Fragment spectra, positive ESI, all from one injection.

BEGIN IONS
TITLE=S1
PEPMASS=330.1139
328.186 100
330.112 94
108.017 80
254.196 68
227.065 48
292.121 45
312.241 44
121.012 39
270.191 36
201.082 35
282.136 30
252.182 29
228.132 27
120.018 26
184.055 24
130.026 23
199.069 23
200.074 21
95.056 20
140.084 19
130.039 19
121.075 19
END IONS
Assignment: Neutral losses: C6H10O4 to 184.055. tR 190 s.

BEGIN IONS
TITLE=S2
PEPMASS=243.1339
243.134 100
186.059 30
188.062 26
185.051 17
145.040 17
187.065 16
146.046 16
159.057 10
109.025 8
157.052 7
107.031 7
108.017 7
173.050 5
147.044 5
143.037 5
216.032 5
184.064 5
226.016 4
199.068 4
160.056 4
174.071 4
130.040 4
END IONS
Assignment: Fragments with one fitting formula: 130.040 C7H4N3+. tR 201 s.

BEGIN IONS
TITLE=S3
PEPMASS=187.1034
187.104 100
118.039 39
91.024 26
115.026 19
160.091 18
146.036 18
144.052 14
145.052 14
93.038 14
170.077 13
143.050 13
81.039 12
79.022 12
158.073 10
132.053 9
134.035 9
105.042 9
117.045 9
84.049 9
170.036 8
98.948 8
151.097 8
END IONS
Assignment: Neutral losses: NH3 to 170.077, HCN to 160.091. tR 99 s.

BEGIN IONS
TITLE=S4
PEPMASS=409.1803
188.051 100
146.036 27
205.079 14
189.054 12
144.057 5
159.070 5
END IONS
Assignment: Not annotated. tR 48 s.

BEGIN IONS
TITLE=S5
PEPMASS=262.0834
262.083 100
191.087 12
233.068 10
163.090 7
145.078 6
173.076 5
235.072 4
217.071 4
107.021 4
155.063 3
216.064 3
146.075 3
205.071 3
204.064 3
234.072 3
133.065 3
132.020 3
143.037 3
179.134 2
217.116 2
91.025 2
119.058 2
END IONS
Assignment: Neutral losses: HCN to 235.072. tR 174 s.

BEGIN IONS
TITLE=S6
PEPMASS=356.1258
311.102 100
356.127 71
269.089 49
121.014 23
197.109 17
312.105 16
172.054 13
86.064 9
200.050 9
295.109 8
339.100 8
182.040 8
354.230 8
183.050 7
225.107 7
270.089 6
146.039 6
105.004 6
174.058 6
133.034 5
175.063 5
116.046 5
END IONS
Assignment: Formula candidates: C16H20F2N3O2S+ (71% of fragment height). tR 92 s.

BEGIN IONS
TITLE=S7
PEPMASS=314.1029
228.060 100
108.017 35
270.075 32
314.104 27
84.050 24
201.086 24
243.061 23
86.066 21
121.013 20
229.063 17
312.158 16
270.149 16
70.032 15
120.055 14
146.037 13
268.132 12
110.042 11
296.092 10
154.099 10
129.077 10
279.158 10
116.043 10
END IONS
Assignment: Neutral losses: H2O to 296.092. Fragments with one fitting formula: 120.055 C6H6N3+. tR 145 s.

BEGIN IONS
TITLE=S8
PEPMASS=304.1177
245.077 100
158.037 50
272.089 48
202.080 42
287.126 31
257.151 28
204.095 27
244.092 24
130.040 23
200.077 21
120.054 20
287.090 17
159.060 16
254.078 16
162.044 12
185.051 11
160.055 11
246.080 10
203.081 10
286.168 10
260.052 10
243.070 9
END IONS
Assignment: Neutral losses: NH3 to 287.090. tR 184 s.

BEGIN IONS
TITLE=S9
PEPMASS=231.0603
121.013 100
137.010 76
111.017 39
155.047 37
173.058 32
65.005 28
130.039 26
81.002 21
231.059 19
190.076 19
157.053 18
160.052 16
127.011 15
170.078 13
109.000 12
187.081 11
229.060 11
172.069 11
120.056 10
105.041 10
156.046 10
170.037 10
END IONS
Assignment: Fragments with one fitting formula: 130.039 C7H4N3+. tR 199 s.

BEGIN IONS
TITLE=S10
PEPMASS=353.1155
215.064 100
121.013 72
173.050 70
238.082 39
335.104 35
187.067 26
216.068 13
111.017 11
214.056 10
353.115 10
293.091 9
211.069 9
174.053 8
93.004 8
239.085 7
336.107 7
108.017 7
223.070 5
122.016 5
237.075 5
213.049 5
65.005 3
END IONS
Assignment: Formula candidates: C14H22N2NaO5S+ (90% of fragment height). Neutral losses: H2O to 335.104, C6H12O6 to 173.050. tR 214 s.

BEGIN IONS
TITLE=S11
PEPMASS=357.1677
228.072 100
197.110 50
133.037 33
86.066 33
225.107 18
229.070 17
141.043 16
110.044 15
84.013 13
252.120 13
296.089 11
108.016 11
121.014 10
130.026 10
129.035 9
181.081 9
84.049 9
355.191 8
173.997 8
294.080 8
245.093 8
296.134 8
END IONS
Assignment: No confident match or formula. tR 111 s.

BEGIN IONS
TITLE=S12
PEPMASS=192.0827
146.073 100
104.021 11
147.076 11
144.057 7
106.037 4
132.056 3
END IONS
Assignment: Formula candidates: C11H11FNO+ (40% of fragment height). tR 217 s.

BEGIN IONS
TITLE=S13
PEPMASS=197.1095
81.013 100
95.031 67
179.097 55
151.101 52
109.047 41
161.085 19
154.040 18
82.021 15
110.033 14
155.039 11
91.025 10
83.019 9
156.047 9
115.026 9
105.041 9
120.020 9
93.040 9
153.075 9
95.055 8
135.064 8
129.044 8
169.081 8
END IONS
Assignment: No confident match or formula. tR 181 s.

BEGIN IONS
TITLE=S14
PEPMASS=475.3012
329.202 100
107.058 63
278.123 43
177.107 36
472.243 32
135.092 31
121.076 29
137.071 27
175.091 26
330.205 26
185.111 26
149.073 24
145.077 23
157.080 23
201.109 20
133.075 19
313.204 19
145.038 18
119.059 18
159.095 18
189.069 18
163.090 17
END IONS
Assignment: Fragments with one fitting formula: 133.075 C8H9N2+, 121.076 C7H9N2+. tR 202 s.

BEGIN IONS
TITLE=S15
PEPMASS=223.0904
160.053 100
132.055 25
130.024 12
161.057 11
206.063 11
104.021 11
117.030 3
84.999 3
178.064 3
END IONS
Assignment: Neutral losses: NH3 to 206.063. tR 104 s.

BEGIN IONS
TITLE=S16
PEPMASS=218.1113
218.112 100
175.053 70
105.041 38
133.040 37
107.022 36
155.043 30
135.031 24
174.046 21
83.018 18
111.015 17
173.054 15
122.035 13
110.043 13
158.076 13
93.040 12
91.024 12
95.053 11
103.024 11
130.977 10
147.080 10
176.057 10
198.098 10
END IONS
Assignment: Neutral losses: C2H7N to 173.054. tR 215 s.

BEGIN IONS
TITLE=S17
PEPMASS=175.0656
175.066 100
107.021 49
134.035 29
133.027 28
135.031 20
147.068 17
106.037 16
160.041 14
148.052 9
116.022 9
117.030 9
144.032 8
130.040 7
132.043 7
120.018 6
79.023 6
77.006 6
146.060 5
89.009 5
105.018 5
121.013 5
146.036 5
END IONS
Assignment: Unknown. tR 197 s.

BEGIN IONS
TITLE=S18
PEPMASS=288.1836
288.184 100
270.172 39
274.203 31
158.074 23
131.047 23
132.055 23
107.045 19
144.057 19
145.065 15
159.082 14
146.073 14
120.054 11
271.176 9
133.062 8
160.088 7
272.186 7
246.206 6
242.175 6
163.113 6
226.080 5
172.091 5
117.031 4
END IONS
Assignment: Neutral losses: H2O to 270.172. tR 213 s.

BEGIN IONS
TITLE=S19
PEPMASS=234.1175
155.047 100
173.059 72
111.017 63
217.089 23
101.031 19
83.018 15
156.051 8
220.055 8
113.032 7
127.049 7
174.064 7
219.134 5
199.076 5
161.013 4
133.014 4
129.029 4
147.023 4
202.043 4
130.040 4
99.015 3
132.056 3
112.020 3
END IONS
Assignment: Neutral losses: NH3 to 217.089. Fragments with one fitting formula: 127.049 C5H7N2O2+. tR 170 s.

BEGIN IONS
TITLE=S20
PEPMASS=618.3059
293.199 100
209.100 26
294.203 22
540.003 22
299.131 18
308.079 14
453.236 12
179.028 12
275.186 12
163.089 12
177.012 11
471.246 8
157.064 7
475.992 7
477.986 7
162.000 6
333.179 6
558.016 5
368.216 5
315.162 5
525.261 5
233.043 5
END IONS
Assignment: Formula candidates: C28H48N3O10S+ (80% of fragment height). tR 217 s.

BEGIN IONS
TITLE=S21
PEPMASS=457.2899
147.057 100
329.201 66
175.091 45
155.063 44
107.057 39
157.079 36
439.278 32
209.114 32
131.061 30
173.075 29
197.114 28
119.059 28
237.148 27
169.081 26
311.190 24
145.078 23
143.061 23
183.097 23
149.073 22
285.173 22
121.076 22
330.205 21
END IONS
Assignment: Neutral losses: H2O to 439.278. Fragments with one fitting formula: 131.061 C8H7N2+, 121.076 C7H9N2+. tR 201 s.

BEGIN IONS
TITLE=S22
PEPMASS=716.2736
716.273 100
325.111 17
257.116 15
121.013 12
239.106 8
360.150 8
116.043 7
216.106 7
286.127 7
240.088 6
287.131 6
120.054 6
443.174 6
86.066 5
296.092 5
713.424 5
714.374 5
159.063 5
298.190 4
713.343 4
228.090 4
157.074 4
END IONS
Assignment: No annotation. tR 181 s.

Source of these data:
Organism or sample type: Agaricus californicus
Acquired on: impact HD
Extract: methanol
Material: mushroom fruiting body tissue
Setting: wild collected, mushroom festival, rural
Project: Mount Pisgah Mushrooms 2019 Samples
Tags: Mushrooms, Mount Pisgah
